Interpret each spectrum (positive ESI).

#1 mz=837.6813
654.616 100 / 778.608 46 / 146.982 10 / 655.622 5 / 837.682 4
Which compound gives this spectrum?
Probably SM 42:1;O2, C47H95N2O6P, as [M+Na]+. Estimated probability 0.83. RT 1446 s.
Assigned peaks: 837.682 = precursor; 778.608 = C44H86NNaO6P+ (loss of C3H9N); 146.982 = C2H5NaO4P+

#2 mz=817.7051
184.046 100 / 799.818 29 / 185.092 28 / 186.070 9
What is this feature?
Best ion formula, uncertain: C47H96N2O6P+. The selected precursor is its M+2 isotope peak. RT 1454 s.

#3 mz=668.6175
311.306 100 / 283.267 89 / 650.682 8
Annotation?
Composition C41H82NO5+; not identified further. This scan alone may not settle the call. Much of the strong signal is not assigned to this ion. RT 1432 s.

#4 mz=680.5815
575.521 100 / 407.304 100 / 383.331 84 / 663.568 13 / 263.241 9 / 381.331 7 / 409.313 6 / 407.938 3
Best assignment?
Composition C41H78NO6+; not identified further. This scan alone may not settle the call. RT 1444 s.

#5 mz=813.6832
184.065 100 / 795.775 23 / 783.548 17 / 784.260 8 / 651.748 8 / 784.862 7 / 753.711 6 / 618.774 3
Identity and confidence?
Ion C47H94N2O6P+, likely [M+H]+ of C47H93N2O6P; structure open. This scan alone may not settle the call. Estimated probability 0.76. RT 1433 s.

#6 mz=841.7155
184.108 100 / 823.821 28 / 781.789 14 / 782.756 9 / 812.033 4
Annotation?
Best ion formula, uncertain: C49H98N2O6P+. This scan alone may not settle the call. RT 1451 s.

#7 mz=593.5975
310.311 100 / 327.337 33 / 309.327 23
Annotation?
Likely CCCCCCCCCCCCCCCCCC(=O)NCCNC(=O)CCCCCCCCCCCCCCCCC or a close isomer (C38H76N2O2, [M+H]+). Class: Fatty Acyls. Estimated probability 0.75. RT 1438 s.
Assigned peaks: 327.337 = C20H43N2O+; 310.311 = C20H40NO+; 309.327 = C20H41N2+
Structure candidates for C38H76N2O2 [M+H]+, most likely first: CCCCCCCCCCCCCCCCCC(=O)NCCNC(=O)CCCCCCCCCCCCCCCCC (75%); other (25%)

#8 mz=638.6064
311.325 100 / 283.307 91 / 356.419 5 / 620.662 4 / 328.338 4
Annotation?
Best ion formula, uncertain: C40H80NO4+. Much of the strong signal is not assigned to this ion. RT 1436 s.

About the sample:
Species: Homo sapiens
Mass spectrometer: LTQ Velos ETD
Sample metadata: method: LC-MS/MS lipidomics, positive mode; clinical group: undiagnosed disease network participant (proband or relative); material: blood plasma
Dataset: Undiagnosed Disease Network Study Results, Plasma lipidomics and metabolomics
